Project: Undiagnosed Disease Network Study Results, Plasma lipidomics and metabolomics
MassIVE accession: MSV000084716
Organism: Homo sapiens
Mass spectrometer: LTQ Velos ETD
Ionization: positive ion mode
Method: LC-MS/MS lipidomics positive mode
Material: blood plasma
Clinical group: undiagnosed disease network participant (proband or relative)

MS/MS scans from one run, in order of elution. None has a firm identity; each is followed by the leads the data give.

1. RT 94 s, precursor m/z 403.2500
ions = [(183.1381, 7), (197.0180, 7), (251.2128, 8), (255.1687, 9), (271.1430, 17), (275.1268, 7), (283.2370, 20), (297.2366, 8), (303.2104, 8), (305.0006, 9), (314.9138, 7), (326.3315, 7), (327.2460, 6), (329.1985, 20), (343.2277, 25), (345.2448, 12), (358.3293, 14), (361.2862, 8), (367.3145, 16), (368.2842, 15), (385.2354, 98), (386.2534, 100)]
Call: Mass differences fit C2H4O2 to 343.2277.

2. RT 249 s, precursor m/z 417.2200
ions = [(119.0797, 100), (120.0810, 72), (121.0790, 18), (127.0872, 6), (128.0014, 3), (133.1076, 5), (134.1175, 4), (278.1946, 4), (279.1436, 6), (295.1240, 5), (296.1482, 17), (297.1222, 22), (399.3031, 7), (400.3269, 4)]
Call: By mass alone: 127.0872 C6H11N2O+, 120.0810 C8H10N+. Possible markers: 120.0810 (phenylalanine immonium).

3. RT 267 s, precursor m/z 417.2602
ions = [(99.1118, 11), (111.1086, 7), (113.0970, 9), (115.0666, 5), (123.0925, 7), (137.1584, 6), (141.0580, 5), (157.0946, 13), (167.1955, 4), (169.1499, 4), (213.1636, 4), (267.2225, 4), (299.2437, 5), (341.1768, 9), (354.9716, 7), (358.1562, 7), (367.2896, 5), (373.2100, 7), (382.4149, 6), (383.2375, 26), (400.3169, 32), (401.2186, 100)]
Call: By mass alone: 123.0925 C7H11N2+, 113.0970 C7H13O+.

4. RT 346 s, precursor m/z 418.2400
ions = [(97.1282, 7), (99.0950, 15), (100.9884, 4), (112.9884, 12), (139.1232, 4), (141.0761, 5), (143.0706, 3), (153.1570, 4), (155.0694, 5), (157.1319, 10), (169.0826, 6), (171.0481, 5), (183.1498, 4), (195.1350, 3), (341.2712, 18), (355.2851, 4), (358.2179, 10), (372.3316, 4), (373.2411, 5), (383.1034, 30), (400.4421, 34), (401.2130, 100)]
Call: Mass differences fit NH3 to 401.2130, C2H4O2 to 358.2179.

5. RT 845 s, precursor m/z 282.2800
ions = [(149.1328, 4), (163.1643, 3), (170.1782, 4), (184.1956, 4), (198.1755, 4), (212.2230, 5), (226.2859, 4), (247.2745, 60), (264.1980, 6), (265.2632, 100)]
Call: Ion formula C18H36NO+; adduct and structure open. A better scan would help confirm this. Much of the strong signal is not assigned to this ion.

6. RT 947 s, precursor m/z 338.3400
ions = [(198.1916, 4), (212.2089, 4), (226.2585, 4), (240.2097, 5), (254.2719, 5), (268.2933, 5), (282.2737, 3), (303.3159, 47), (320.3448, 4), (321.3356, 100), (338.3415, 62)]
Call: Ion formula C22H44NO+; adduct and structure open. A better scan would help confirm this. Much of the strong signal is not assigned to this ion.

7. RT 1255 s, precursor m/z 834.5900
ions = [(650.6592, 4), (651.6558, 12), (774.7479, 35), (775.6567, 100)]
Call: Best ion formula, uncertain: C46H84NNaO8P+. The selected precursor is its M+2 isotope peak.

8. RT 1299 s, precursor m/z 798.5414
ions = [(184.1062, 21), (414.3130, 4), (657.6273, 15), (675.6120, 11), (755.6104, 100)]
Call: Ion formula C45H78NNaO7P+; adduct and structure open. A better scan would help confirm this. Much of the strong signal is not assigned to this ion.
